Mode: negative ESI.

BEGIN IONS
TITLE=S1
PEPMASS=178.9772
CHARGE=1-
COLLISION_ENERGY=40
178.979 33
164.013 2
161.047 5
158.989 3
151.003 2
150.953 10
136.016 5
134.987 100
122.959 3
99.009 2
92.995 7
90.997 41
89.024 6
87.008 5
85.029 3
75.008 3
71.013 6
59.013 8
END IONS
Neutral losses: CO2 to 134.987. Formula: undetermined. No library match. RT 2.4 min.

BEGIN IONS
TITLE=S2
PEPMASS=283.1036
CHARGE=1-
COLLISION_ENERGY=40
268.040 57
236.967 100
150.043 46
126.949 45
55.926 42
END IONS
Tentative composition C10H19O9-. Another ion of the same compound would help confirm this. Much of the strong signal is not assigned to this ion. RT 2.4 min.

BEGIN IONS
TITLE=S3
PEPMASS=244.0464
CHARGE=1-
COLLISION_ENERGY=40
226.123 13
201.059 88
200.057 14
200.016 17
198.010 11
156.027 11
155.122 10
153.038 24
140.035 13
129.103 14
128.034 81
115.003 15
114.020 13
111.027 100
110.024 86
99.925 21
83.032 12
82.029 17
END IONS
Formula: undetermined. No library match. The spectrum may be mixed. RT 2.4 min.

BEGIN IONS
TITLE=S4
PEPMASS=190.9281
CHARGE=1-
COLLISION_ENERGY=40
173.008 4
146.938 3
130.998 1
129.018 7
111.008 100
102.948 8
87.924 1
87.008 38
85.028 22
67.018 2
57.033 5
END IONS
Formula: undetermined. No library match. The spectrum may be mixed. RT 2.4 min.

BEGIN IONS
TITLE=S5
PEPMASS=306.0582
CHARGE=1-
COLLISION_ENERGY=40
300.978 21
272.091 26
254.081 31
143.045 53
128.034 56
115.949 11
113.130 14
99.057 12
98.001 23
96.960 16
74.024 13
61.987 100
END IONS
Formula: undetermined. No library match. The spectrum may be mixed. RT 2.4 min.

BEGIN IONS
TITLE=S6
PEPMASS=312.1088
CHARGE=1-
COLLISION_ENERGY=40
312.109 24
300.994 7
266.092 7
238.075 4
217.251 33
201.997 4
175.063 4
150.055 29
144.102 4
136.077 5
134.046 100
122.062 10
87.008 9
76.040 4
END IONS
Ion formula C14H18NO7-; adduct and structure open. Another ion of the same compound would help confirm this. The spectrum may be mixed. RT 2.4 min.

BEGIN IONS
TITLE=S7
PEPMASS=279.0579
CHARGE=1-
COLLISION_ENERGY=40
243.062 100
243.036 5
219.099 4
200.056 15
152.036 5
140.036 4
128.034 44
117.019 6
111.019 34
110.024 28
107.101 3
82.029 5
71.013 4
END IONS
Formula: undetermined. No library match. The spectrum may be mixed. RT 2.4 min.

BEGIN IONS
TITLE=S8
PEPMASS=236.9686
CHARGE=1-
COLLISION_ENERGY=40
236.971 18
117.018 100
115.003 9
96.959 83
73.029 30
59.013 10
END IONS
Formula: undetermined. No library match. The spectrum may be mixed. RT 2.4 min.

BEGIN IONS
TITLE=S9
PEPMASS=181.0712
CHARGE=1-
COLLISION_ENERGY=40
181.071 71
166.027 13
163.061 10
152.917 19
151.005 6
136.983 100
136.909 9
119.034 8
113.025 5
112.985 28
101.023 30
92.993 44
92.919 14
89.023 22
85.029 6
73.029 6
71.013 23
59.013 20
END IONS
Tentative composition C6H13O6-. Much of the strong signal is not assigned to this ion. The spectrum may be mixed. RT 2.4 min.

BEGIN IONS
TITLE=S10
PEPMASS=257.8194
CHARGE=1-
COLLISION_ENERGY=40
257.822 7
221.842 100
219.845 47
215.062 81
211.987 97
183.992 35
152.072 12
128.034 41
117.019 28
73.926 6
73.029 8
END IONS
Reads as inorganic or metal-containing ion. This scan alone may not settle the call. (p = 0.78) The spectrum may be mixed. RT 2.4 min.

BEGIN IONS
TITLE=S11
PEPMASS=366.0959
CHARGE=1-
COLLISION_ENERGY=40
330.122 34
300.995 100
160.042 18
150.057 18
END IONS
Ion formula C14H21ClNO8-; adduct and structure open. Another ion of the same compound would help confirm this. Much of the strong signal is not assigned to this ion. RT 2.4 min.

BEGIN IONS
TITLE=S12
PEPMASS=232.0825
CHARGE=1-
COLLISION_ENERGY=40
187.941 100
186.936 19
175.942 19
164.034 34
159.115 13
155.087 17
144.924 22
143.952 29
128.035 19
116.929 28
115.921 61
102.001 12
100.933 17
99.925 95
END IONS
Reads as inorganic or metal-containing ion. (p = 0.80) The spectrum may be mixed. RT 2.4 min.

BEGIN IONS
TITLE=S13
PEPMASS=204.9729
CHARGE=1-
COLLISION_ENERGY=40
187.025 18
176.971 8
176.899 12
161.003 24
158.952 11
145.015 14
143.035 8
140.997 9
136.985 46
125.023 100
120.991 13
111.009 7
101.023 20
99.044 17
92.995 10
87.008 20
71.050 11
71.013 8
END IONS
Formula: undetermined. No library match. The spectrum may be mixed. RT 2.4 min.

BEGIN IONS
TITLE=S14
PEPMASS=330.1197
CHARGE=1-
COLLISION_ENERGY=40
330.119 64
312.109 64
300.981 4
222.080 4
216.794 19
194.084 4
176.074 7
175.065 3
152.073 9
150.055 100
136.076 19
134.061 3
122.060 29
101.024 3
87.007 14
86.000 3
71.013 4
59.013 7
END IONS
Neutral losses: C6H12O6 to 150.055. Formula: undetermined. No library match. RT 2.4 min.

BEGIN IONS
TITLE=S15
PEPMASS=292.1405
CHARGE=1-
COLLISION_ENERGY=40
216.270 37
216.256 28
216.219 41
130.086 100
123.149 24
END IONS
Tentative composition C12H22NO7-. Much of the strong signal is not assigned to this ion. RT 2.5 min.

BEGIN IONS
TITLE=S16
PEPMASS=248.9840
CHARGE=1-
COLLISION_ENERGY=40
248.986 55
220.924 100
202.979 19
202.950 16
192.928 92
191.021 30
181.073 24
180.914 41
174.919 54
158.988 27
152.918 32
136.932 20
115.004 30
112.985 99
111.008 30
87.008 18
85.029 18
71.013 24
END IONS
Reads as inorganic or metal-containing ion. (p = 0.80) The spectrum may be mixed. RT 2.5 min.

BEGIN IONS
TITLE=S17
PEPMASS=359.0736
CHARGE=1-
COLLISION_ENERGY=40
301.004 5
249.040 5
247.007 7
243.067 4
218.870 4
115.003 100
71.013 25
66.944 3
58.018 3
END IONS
Tentative composition C13H15N2O10-. (p = 0.60). RT 2.5 min.
Peak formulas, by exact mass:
115.003 C4H3O4-
71.013 C3H3O2-

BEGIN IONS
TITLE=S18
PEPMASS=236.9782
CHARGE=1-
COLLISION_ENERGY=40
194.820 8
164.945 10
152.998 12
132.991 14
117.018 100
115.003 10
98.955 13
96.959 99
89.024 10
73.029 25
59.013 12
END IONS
Formula: undetermined. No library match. The spectrum may be mixed. RT 2.5 min.

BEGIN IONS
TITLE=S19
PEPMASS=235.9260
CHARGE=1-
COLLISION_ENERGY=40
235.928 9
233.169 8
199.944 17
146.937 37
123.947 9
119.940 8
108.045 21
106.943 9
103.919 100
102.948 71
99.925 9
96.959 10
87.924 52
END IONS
Reads as inorganic or metal-containing ion. (p = 0.80). RT 2.5 min.

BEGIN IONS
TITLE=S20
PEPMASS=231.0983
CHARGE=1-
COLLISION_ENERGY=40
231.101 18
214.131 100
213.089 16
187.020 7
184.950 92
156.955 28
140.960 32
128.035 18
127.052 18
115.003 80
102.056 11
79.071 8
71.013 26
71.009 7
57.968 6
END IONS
Formula: undetermined. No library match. The spectrum may be mixed. RT 2.5 min.

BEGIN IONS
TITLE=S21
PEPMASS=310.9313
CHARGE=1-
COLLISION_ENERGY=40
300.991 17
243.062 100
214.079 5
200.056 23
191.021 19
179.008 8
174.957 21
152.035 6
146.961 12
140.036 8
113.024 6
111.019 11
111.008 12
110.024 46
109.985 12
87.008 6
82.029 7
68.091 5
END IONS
Reads as inorganic or metal-containing ion. This scan alone may not settle the call. (p = 0.78) The spectrum may be mixed. RT 2.5 min.

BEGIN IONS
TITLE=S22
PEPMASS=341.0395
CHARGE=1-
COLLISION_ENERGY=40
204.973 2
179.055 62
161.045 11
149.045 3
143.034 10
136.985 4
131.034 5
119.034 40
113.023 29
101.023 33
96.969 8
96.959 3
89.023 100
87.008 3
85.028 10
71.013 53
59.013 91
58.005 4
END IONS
Tentative composition C9H14N2O10P-. Another ion of the same compound would help confirm this. (p = 0.85) The spectrum may be mixed. RT 2.5 min.
Peak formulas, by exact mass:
179.055 C6H11O6-
161.045 C6H9O5-
143.034 C6H7O4-
131.034 C5H7O4-
119.034 C4H7O4-
113.023 C5H5O3-
101.023 C4H5O3-
96.969 H2O4P-
89.023 C3H5O3-
85.028 C4H5O2-
71.013 C3H3O2-
59.013 C2H3O2-

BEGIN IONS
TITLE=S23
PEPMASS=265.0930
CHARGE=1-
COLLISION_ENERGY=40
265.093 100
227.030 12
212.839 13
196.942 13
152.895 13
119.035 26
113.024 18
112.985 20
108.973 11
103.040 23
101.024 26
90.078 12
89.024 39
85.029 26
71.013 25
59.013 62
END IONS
Neutral losses: C6H10O4 to 119.035, C6H10O5 to 103.040, C6H12O6 to 85.029. Formula: undetermined. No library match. RT 2.5 min.

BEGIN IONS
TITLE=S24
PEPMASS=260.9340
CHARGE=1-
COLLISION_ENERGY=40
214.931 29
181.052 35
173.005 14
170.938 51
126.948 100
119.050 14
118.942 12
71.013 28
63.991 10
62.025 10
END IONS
Reads as inorganic or metal-containing ion. (p = 0.80). RT 2.5 min.

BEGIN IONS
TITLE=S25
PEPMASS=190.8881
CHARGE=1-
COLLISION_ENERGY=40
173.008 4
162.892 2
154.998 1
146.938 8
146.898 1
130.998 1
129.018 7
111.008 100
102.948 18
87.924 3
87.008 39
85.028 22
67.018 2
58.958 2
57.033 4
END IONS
Formula: undetermined. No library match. The spectrum may be mixed. RT 2.5 min.

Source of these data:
Organism or sample type: Triticum aestivum
Mass spectrometer: Thermo Q Exactive HF-X Orbitrap
Method: negative polarity, C18
Strain: Zhoumai 22
Extract: 80% methanol
Material: grain
Sample metadata: chromatography: Reversed phase; Thermo Hypersil GOLD C18 (100 x 2.1mm, 1.9um); sample source: wheat grains
Data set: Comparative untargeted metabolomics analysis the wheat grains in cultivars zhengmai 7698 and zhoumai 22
